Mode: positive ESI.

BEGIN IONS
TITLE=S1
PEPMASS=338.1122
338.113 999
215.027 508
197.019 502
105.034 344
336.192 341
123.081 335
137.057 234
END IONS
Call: Tentative composition C18H18NaO5+. What was isolated is the M+1 isotope of that ion. Retention 240 s.

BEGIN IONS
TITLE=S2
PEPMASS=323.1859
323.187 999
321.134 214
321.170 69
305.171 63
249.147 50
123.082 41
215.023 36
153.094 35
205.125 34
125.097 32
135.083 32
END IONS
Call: Tentative composition C18H27O5+. A better scan would help confirm this. Retention 246 s.

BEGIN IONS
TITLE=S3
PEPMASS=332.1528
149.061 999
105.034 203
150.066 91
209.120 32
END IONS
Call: [M+NH4]+ of C18H18O5, probably Diethylene glycol dibenzoate, O=C(OCCOCCOC(=O)c1ccccc1)c1ccccc1. Likely class: Benzene and substituted derivatives. A better scan would help confirm this. Retention 256 s.
Ranked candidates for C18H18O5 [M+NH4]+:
- Diethylene glycol dibenzoate, O=C(OCCOCCOC(=O)c1ccccc1)c1ccccc1: 0.82
- other: 0.18
Assigned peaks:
- m/z 105.034 C7H5O+ benzoyl
- m/z 149.061 C9H9O2+ (loss of C9H13NO3)

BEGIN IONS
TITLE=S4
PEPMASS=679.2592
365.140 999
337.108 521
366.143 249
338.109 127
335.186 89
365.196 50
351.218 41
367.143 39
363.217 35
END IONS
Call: Tentative formulas, best first: C33H43O15+ (94% of fragment height). Retention 260 s.

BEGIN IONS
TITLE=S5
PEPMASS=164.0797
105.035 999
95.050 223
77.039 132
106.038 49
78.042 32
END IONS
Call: The ion is C10H11O2+. What was isolated is the M+1 isotope of that ion. Retention 265 s.

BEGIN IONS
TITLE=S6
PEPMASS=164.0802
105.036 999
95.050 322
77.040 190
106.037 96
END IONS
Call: Tentative composition C10H11O2+. What was isolated is the M+1 isotope of that ion. Retention 266 s.

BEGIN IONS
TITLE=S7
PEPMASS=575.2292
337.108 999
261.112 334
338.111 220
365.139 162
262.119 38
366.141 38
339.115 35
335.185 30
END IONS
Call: Tentative composition C31H36NaO9+. Retention 268 s.

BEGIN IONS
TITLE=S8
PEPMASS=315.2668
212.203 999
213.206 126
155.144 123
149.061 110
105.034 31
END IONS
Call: Tentatively 2-[3-(decanoylamino)propyl-dimethylazaniumyl]acetate, CCCCCCCCCC(=O)NCCC[N+](C)(C)CC(=O)[O-] (C17H34N2O3, [M+H]+). Retention 269 s.
Ranked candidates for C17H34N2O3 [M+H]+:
- 2-[3-(decanoylamino)propyl-dimethylazaniumyl]acetate, CCCCCCCCCC(=O)NCCC[N+](C)(C)CC(=O)[O-]: 0.53
- other: 0.47
Assigned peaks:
- m/z 149.061 C9H9O2+ (loss of C8H26N2O)
- m/z 155.144 C10H19O+ (loss of C7H16N2O2)
- m/z 212.203 C13H26NO+ (loss of C4H9NO2)

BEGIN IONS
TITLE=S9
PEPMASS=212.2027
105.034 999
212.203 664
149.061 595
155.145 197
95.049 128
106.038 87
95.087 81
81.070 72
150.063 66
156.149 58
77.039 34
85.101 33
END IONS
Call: Tentative composition C13H26NO+. Retention 271 s.

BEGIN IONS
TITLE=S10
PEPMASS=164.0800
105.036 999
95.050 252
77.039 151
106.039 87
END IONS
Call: Tentative composition C10H11O2+. What was isolated is the M+1 isotope of that ion. Retention 272 s.

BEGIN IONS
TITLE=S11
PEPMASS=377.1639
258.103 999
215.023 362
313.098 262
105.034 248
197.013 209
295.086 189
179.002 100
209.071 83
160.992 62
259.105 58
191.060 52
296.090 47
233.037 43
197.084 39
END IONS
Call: Tentative formulas, best first: C18H25N4O3S+ (98% of fragment height). Retention 273 s.

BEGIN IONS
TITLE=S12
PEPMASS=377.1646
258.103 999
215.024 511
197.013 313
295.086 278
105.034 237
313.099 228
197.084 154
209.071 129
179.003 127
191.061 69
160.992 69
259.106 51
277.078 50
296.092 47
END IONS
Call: Tentative formulas, best first: C18H25N4O3S+ (97% of fragment height). Retention 274 s.

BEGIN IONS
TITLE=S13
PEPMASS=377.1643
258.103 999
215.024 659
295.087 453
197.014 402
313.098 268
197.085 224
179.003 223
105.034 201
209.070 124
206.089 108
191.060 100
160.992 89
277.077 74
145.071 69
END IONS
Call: Tentative formulas, best first: C18H25N4O3S+ (98% of fragment height). Retention 276 s.

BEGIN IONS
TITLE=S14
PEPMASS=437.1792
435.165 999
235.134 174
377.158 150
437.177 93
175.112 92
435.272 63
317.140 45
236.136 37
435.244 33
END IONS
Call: C20H30NaO9+; most likely C20H30O9 as [M+Na]+. No structure assigned. Retention 286 s.

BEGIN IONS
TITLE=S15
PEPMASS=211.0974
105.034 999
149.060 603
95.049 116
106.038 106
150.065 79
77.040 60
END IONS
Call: [M+H]+ of C11H14O4, probably 2-(2-Hydroxyethoxy)ethyl benzoate, O=C(OCCOCCO)c1ccccc1. Likely class: Benzene and substituted derivatives. Retention 296 s.
Ranked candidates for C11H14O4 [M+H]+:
- 2-(2-Hydroxyethoxy)ethyl benzoate, O=C(OCCOCCO)c1ccccc1: 0.75
- other: 0.25
Assigned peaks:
- m/z 77.040 C6H5+ phenyl
- m/z 95.049 C6H7O+ (loss of C5H8O3)
- m/z 105.034 C7H5O+ benzoyl
- m/z 149.060 C9H9O2+ (loss of C2H6O2)

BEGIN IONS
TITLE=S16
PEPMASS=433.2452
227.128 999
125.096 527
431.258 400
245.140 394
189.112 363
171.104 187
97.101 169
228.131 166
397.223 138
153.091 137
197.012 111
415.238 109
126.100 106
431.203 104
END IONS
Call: Tentative composition C21H37O9+. Retention 297 s.
Assigned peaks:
- m/z 97.101 C7H13+
- m/z 125.096 C8H13O+
- m/z 153.091 C9H13O2+
- m/z 171.104 C9H15O3+
- m/z 189.112 C9H17O4+
- m/z 227.128 C12H19O4+
- m/z 245.140 C12H21O5+ (loss of C9H16O4)
- m/z 397.223 C21H33O7+ (loss of 2 H2O)
- m/z 415.238 C21H35O8+ (loss of H2O)

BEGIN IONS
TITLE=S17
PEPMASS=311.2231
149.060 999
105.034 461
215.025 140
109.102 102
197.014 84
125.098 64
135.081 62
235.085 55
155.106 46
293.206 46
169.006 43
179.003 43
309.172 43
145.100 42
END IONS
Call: C18H31O4+; most likely C18H30O4 as [M+H]+. No structure assigned. Retention 297 s.
Assigned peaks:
- m/z 105.034 C7H5O+
- m/z 109.102 C8H13+
- m/z 125.098 C8H13O+ (loss of C10H18O3)
- m/z 135.081 C9H11O+ (loss of C9H20O3)
- m/z 145.100 C11H13+ (loss of C7H18O4)
- m/z 149.060 C9H9O2+ (loss of C9H22O2)
- m/z 155.106 C9H15O2+ (loss of C9H16O2)

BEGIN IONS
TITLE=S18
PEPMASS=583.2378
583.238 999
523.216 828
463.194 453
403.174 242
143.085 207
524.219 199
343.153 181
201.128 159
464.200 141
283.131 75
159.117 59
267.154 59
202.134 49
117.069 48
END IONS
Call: C26H40NaO13+; most likely C26H40O13 as [M+Na]+. No structure assigned. Retention 300 s.
Assigned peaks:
- m/z 159.117 C12H15+
- m/z 201.128 C14H17O+
- m/z 343.153 C18H24NaO5+
- m/z 403.174 C20H28NaO7+ (loss of C6H12O6)
- m/z 523.216 C24H36NaO11+ (loss of C2H4O2)
- m/z 583.238 C26H40NaO13+ precursor

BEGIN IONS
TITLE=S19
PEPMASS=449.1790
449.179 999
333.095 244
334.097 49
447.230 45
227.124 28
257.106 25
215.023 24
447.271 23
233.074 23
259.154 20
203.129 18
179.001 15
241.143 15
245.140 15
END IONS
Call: Tentative composition C21H30NaO9+. A better scan would help confirm this. Retention 302 s.
Assigned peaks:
- m/z 203.129 C10H19O4+
- m/z 227.124 C10H20NaO4+
- m/z 245.140 C12H21O5+
- m/z 333.095 C15H18NaO7+ (loss of C6H12O2)
- m/z 449.179 C21H30NaO9+ precursor

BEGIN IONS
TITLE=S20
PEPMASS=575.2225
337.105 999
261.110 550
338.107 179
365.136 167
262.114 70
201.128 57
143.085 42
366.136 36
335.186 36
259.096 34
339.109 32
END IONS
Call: Tentative composition C31H36NaO9+. Retention 303 s.
Assigned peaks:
- m/z 201.128 C14H17O+

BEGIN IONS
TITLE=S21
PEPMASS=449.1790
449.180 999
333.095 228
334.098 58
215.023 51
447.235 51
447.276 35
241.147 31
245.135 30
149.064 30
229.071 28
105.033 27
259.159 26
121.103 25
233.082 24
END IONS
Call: Tentative composition C21H30NaO9+. A better scan would help confirm this. Retention 304 s.
Assigned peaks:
- m/z 105.033 C7H5O+
- m/z 121.103 C9H13+
- m/z 233.082 C13H13O4+
- m/z 241.147 C13H21O4+
- m/z 333.095 C15H18NaO7+ (loss of C6H12O2)
- m/z 449.180 C21H30NaO9+ precursor

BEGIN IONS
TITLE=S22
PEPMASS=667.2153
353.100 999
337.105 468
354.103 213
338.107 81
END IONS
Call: Tentative formulas, best first: C38H35O11+ (86% of fragment height). Retention 308 s.

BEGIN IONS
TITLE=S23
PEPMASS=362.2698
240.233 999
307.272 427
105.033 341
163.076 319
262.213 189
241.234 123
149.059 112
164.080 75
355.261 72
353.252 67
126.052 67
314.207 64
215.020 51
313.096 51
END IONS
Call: C22H36NO3+; most likely C22H35NO3 as [M+H]+. No structure assigned. Likely class: Benzene and substituted derivatives. Retention 312 s.
Assigned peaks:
- m/z 105.033 C7H5O+
- m/z 149.059 C9H9O2+
- m/z 163.076 C10H11O2+ (loss of C12H25NO)
- m/z 240.233 C15H30NO+ (loss of C7H6O2)

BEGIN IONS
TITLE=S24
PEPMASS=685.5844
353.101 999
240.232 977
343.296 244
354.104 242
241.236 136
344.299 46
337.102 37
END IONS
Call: Tentative composition C38H77N4O6+. Another ion of the same compound would help confirm this. Retention 314 s.

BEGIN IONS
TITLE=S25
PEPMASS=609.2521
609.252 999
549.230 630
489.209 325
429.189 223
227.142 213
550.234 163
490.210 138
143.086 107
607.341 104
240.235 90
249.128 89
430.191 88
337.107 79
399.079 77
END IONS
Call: C28H42NaO13+; most likely C28H42O13 as [M+Na]+. No structure assigned. A better scan would help confirm this. Retention 314 s.
Assigned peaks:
- m/z 143.086 C11H11+
- m/z 429.189 C22H30NaO7+ (loss of C6H12O6)
- m/z 549.230 C26H38NaO11+ (loss of C2H4O2)
- m/z 609.252 C28H42NaO13+ precursor

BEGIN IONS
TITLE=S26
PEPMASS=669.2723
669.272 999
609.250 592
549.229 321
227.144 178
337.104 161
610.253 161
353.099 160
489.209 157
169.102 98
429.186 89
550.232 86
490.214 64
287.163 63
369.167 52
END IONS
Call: Tentative composition C30H46NaO15+. Retention 316 s.
Assigned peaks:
- m/z 169.102 C13H13+
- m/z 227.144 C16H19O+
- m/z 369.167 C20H26NaO5+
- m/z 429.186 C22H30NaO7+
- m/z 489.209 C24H34NaO9+ (loss of C6H12O6)
- m/z 609.250 C28H42NaO13+ (loss of C2H4O2)
- m/z 669.272 C30H46NaO15+ precursor

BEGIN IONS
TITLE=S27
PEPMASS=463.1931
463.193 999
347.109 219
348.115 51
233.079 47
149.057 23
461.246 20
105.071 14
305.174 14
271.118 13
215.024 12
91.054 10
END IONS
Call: C22H32NaO9+; most likely C22H32O9 as [M+Na]+. No structure assigned. Retention 319 s.
Assigned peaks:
- m/z 91.054 C7H7+
- m/z 105.071 C8H9+
- m/z 149.057 C7H10NaO2+
- m/z 347.109 C16H20NaO7+ (loss of C6H12O2)
- m/z 463.193 C22H32NaO9+ precursor

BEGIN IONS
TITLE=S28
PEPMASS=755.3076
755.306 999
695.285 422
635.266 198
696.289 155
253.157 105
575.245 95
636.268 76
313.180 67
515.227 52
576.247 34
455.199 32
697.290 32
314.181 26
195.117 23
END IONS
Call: Tentative composition C34H52NaO17+. Retention 328 s.
Assigned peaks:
- m/z 575.245 C28H40NaO11+ (loss of C6H12O6)
- m/z 695.285 C32H48NaO15+ (loss of C2H4O2)
- m/z 755.306 C34H52NaO17+ precursor

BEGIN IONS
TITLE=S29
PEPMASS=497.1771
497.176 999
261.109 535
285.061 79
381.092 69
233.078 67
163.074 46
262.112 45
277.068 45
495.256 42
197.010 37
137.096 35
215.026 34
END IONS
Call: C25H30NaO9+; most likely C25H30O9 as [M+Na]+. No structure assigned. Likely class: Benzene and substituted derivatives. A better scan would help confirm this. Retention 333 s.
Assigned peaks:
- m/z 137.096 C9H13O+
- m/z 197.010 C8H5O6+
- m/z 233.078 C11H14NaO4+
- m/z 261.109 C13H18NaO4+
- m/z 381.092 C19H18NaO7+ (loss of C6H12O2)
- m/z 497.176 C25H30NaO9+ precursor

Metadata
Species: Homo sapiens
MS platform: maXis
Preparation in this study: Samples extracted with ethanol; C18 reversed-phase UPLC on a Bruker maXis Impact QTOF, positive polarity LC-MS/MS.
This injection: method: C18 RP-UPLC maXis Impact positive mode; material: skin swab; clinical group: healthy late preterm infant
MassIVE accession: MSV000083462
